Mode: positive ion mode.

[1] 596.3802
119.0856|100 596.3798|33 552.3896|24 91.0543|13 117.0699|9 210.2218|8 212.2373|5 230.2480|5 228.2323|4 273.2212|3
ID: Neutral losses: CO2 to 552.3896. Ranked ion formulas (unconfirmed): C32H54NO9+ (93% of fragment height). Under C32H54NO9+: peaks explained: 552.3896 C31H54NO7+, 230.2480 C14H32NO+, 228.2323 C14H30NO+, 212.2373 C14H30N+, 210.2218 C14H28N+, 119.0856 C9H11+, 117.0699 C9H9+, 91.0543 C7H7+. tR 9.0 min.

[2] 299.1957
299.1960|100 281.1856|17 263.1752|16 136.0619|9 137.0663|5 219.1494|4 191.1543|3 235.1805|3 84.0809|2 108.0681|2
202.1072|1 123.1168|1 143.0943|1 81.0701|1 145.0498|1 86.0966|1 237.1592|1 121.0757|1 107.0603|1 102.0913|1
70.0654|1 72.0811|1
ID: Neutral losses: H2O to 281.1856, 2 H2O to 263.1752, CH2O2 + H2O to 235.1805. Low-mass fragments fit 136.0619 C5H6N5+, 123.1168 C9H15+, 86.0966 C5H12N+, 84.0809 C5H10N+, 81.0701 C6H9+. tR 7.7 min.

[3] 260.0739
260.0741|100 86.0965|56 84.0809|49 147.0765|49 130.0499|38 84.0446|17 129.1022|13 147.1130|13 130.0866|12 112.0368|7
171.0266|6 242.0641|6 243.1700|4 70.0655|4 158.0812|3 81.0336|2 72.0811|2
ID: Likely formula C8H15NO7 ([M+Na]+, ion C8H15NNaO7+). Class: Carboxylic acids and derivatives. tR 1.7 min.
Structure candidates for C8H15NO7 [M+Na]+, most likely first: CC(NC(=O)C(O)C(O)C(O)CO)C(=O)O (in silico) (17%); other (83%)
Assigned peaks: 70.0655: C4H8N+; 84.0446: C4H6NO+; 84.0809: C5H10N+; 86.0965: C5H12N+; 112.0368: C3H7NNaO2+; 130.0499: C5H8NO3+; 130.0866: C6H12NO2+; 158.0812: C7H12NO3+; 171.0266: C5H8NaO5+ (loss of C3H7NO2); 242.0641: C8H13NNaO6+ (loss of H2O); 260.0741: C8H15NNaO7+ precursor

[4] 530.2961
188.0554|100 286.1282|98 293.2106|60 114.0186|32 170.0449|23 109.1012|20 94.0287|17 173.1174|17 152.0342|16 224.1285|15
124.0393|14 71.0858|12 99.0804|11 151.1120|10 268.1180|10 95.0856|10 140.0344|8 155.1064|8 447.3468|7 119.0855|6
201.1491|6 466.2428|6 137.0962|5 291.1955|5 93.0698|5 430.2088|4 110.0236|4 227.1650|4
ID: Ion formula probably C26H44NO10+. tR 11.0 min.
Assigned peaks: 71.0858: C5H11+; 93.0698: C7H9+; 94.0287: C5H4NO+; 95.0856: C7H11+; 99.0804: C6H11O+; 109.1012: C8H13+; 110.0236: C5H4NO2+; 114.0186: C4H4NO3+; 119.0855: C9H11+; 124.0393: C6H6NO2+; 137.0962: C9H13O+; 140.0344: C6H6NO3+; 151.1120: C10H15O+; 152.0342: C7H6NO3+; 155.1064: C9H15O2+; 170.0449: C7H8NO4+; 173.1174: C9H17O3+; 188.0554: C7H10NO5+; 201.1491: C11H21O3+; 224.1285: C12H18NO3+; 227.1650: C13H23O3+; 268.1180: C13H18NO5+; 286.1282: C13H20NO6+; 291.1955: C18H27O3+; 293.2106: C18H29O3+; 430.2088: C20H32NO9+; 466.2428: C24H36NO8+ (loss of C2H8O2)

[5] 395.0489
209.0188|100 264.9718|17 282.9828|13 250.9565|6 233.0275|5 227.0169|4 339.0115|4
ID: Likely formula C4H11O6P ([2M+Na]+, ion C8H22NaO12P2+). This ion alone may not settle the call. tR 6.2 min.
Assigned peaks: 209.0188: C4H11NaO6P+

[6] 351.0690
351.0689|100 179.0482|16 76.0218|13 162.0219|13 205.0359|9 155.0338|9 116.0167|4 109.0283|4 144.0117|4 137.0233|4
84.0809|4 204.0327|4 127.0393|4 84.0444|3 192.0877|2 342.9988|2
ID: Low-mass fragments fit 127.0393 C6H7O3+, 84.0809 C5H10N+, 84.0444 C4H6NO+. tR 1.5 min.

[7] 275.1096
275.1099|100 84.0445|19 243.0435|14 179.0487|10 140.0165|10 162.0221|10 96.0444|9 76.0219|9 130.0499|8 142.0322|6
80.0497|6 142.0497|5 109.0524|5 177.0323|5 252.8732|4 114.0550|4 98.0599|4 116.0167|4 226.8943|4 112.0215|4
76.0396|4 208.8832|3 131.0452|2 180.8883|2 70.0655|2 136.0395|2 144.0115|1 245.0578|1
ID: Low-mass fragments fit 142.0497 C6H8NO3+, 130.0499 C5H8NO3+, 114.0550 C5H8NO2+, 98.0599 C5H8NO+, 96.0444 C5H6NO+, 84.0445 C4H6NO+, 76.0396 C2H6NO2+, 70.0655 C4H8N+. tR 4.1 min.

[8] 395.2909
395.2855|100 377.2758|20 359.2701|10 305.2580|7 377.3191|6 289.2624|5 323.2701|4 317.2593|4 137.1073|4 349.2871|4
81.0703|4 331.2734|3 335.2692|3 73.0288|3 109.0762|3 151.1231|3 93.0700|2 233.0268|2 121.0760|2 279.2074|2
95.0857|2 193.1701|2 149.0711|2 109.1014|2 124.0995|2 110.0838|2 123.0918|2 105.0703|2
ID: Neutral losses: 2 H2O to 359.2701, C2H4O2 to 335.2692. Low-mass fragments fit 151.1231 C9H15N2+, 137.1073 C8H13N2+, 123.0918 C7H11N2+, 121.0760 C7H9N2+, 109.1014 C8H13+, 109.0762 C6H9N2+, 105.0703 C8H9+, 95.0857 C7H11+, 93.0700 C7H9+, 81.0703 C6H9+, 73.0288 C3H5O2+. tR 9.4 min.

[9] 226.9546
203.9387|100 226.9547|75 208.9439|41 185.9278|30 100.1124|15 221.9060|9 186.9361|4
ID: Likely inorganic or metal-containing ion. tR 0.7 min.

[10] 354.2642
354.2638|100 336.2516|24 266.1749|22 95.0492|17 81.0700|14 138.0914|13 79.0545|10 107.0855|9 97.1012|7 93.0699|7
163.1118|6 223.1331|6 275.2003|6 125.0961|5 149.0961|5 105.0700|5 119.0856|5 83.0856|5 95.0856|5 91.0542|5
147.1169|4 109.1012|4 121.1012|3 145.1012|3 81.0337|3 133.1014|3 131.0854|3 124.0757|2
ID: Likely formula C20H35NO4 ([M+H]+, ion C20H36NO4+). tR 8.9 min.
Assigned peaks: 79.0545: C6H7+; 81.0337: C5H5O+; 81.0700: C6H9+; 83.0856: C6H11+; 91.0542: C7H7+; 93.0699: C7H9+; 95.0492: C6H7O+; 95.0856: C7H11+; 97.1012: C7H13+; 105.0700: C8H9+; 107.0855: C8H11+; 109.1012: C8H13+; 119.0856: C9H11+; 121.1012: C9H13+; 124.0757: C7H10NO+; 125.0961: C8H13O+; 131.0854: C10H11+; 133.1014: C10H13+; 138.0914: C8H12NO+; 145.1012: C11H13+; 147.1169: C11H15+; 149.0961: C10H13O+; 163.1118: C11H15O+; 223.1331: C13H19O3+; 266.1749: C15H24NO3+ (loss of C5H12O); 275.2003: C18H27O2+ (loss of C2H9NO2); 354.2638: C20H36NO4+ precursor

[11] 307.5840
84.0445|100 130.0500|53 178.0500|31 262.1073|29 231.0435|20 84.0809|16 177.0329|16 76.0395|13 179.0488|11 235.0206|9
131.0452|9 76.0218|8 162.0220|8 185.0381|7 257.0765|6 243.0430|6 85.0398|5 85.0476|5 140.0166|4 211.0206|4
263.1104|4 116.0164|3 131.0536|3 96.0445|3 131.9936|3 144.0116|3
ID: Low-mass fragments fit 85.0398 C3H5N2O+, 84.0809 C5H10N+, 84.0445 C4H6NO+, 76.0395 C2H6NO2+. tR 3.9 min.

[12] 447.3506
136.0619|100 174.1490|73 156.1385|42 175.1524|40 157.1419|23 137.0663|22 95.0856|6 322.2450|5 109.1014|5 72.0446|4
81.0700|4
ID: Low-mass fragments fit 174.1490 C9H20NO2+, 156.1385 C9H18NO+, 136.0619 C5H6N5+, 109.1014 C8H13+, 95.0856 C7H11+. tR 9.5 min.

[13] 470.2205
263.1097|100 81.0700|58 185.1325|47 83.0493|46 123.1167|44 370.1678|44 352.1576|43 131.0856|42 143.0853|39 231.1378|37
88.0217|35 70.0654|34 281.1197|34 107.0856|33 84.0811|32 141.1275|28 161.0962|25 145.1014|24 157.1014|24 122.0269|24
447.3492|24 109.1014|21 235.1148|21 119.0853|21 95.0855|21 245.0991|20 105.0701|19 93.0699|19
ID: Ion formula probably C23H36NO7S+. tR 9.0 min.
Assigned peaks: 70.0654: C4H8N+; 81.0700: C6H9+; 83.0493: C5H7O+; 84.0811: C5H10N+; 88.0217: C3H6NS+; 93.0699: C7H9+; 95.0855: C7H11+; 105.0701: C8H9+; 107.0856: C8H11+; 109.1014: C8H13+; 119.0853: C9H11+; 122.0269: C3H8NO2S+; 123.1167: C9H15+; 131.0856: C10H11+; 141.1275: C9H17O+; 143.0853: C11H11+; 145.1014: C11H13+; 157.1014: C12H13+; 161.0962: C11H13O+; 185.1325: C14H17+; 231.1378: C15H19O2+; 235.1148: C14H19OS+; 245.0991: C15H17OS+; 263.1097: C15H19O2S+; 281.1197: C15H21O3S+; 352.1576: C18H26NO4S+; 370.1678: C18H28NO5S+

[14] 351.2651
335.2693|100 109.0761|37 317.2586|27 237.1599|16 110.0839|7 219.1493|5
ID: Ion formula probably C20H35N2O3+. This scan alone may not settle the call. tR 8.9 min.

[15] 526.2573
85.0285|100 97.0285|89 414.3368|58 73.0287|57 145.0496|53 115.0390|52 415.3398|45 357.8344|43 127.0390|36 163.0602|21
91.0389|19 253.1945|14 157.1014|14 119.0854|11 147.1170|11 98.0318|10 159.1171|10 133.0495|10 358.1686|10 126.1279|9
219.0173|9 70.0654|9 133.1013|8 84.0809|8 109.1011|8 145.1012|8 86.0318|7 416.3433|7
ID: Low-mass fragments fit 159.1171 C12H15+, 157.1014 C12H13+, 147.1170 C11H15+, 145.1012 C11H13+, 133.1013 C10H13+, 127.0390 C6H7O3+, 126.1279 C8H16N+, 119.0854 C9H11+, 115.0390 C5H7O3+, 109.1011 C8H13+, 97.0285 C5H5O2+, 91.0389 C3H7O3+, 85.0285 C4H5O2+, 84.0809 C5H10N+, 73.0287 C3H5O2+, 70.0654 C4H8N+. tR 8.5 min.

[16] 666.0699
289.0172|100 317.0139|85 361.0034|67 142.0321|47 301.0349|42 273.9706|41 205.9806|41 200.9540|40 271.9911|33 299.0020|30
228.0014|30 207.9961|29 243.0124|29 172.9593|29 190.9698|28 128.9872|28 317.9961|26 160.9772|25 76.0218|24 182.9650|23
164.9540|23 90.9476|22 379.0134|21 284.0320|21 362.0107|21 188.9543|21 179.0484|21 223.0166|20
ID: Unknown. tR 4.0 min.

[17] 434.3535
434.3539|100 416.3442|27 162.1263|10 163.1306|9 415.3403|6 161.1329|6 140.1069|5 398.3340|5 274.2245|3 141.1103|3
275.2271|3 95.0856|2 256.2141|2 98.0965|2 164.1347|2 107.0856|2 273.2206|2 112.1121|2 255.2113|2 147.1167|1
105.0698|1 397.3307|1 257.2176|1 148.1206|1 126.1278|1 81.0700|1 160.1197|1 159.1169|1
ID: Neutral losses: H2O to 416.3442, 2 H2O to 398.3340. Low-mass fragments fit 161.1329 C12H17+, 147.1167 C11H15+, 140.1069 C8H14NO+, 112.1121 C7H14N+, 107.0856 C8H11+, 105.0698 C8H9+, 98.0965 C6H12N+, 95.0856 C7H11+. tR 8.3 min.

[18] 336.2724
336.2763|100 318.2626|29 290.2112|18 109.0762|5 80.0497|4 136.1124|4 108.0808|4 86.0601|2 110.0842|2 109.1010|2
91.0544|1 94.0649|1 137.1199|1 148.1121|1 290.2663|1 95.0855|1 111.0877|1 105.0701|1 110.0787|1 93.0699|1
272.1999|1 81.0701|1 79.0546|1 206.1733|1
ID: Neutral losses: H2O to 318.2626. Low-mass fragments fit 136.1124 C9H14N+, 109.1010 C8H13+, 109.0762 C6H9N2+, 108.0808 C7H10N+, 94.0649 C6H8N+, 91.0544 C7H7+, 86.0601 C4H8NO+, 80.0497 C5H6N+. tR 9.2 min.

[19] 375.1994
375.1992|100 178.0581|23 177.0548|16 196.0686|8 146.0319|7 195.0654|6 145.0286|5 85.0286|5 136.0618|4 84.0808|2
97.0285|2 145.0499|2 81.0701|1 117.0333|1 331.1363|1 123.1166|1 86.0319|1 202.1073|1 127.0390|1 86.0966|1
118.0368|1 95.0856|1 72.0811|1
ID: Low-mass fragments fit 136.0618 C5H6N5+, 97.0285 C5H5O2+, 85.0286 C4H5O2+, 84.0808 C5H10N+, 81.0701 C6H9+. tR 8.2 min.

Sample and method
Species: Solanum lycopersicum
Acquired on: Q Exactive
Study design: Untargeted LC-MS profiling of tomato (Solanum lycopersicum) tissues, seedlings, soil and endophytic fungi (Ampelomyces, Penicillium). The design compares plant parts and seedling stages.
Sample metadata: extract: methanol-water (1:1); time: 1 days post planting; material: Seedling; method: Scherzo column, positive ESI, Q Exactive
Study: Tomato Endophyte Positive Mode
MassIVE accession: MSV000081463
